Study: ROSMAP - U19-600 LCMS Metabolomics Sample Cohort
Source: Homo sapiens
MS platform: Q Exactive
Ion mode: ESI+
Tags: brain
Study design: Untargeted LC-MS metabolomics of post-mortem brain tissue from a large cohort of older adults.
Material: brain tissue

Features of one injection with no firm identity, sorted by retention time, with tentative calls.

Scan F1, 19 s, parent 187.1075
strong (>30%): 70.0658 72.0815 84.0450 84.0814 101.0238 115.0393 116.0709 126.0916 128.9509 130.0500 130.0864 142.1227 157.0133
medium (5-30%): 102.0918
Fragments: 130.0864 C6H12NO2+, 84.0814 C5H10N+, 70.0658 C4H8N+. Ion formula probably C8H15N2O3+. Estimated probability 0.66.

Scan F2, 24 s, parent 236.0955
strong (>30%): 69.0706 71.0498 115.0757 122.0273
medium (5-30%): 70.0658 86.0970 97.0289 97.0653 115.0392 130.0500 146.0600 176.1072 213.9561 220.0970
Formula candidates: C9H18NO4S+ 0.74. Assuming C9H18NO4S+: assigned ions: 122.0273 C3H8NO2S+, 115.0757 C6H11O2+.

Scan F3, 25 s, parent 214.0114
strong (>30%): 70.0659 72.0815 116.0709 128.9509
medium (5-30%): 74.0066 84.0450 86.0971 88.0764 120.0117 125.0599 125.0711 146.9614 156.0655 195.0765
Not annotated.

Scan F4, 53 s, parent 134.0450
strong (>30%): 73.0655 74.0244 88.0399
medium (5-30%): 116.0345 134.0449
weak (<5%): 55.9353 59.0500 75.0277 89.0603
Likely Aspartic acid, NC(CC(=O)O)C(=O)O (C4H7NO4, [M+H]+). Class: Carboxylic acids and derivatives. Estimated probability 0.81.
Possible structures for C4H7NO4 [M+H]+ (probability): Aspartic acid, NC(CC(=O)O)C(=O)O: 81% | other: 19%

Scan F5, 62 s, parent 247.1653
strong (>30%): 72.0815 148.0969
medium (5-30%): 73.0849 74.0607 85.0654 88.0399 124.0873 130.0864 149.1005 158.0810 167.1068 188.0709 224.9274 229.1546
Tentatively CCOC(=O)C(NC(=O)C(N)C(C)C)C(C)O or a related isomer (C11H22N2O4, [M+H]+). Class: Carboxylic acids and derivatives. Estimated probability 0.52.
Possible structures for C11H22N2O4 [M+H]+ (probability): CCOC(=O)C(NC(=O)C(N)C(C)C)C(C)O: 52% | other: 48%

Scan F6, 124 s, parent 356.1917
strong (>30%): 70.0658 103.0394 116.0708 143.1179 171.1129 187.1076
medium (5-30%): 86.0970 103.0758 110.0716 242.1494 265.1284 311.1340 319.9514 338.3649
The ion is C14H30NO9+. Class: Carboxylic acids and derivatives. A better scan would help confirm this. Estimated probability 0.93.

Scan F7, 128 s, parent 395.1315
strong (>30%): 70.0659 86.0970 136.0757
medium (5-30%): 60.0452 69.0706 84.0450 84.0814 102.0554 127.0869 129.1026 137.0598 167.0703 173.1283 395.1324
Fragments with one fitting formula: 136.0757 C8H10NO+, 129.1026 C6H13N2O+, 127.0869 C6H11N2O+, 102.0554 C4H8NO2+, 86.0970 C5H12N+, 84.0814 C5H10N+, 84.0450 C4H6NO+.

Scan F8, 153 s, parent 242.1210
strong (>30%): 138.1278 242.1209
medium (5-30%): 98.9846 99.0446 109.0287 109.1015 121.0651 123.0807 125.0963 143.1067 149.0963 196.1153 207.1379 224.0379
Fragment formulas: 149.0963 C10H13O+, 138.1278 C9H16N+, 99.0446 C5H7O2+. Ion formula probably C12H20NO2S+. Estimated probability 0.63.
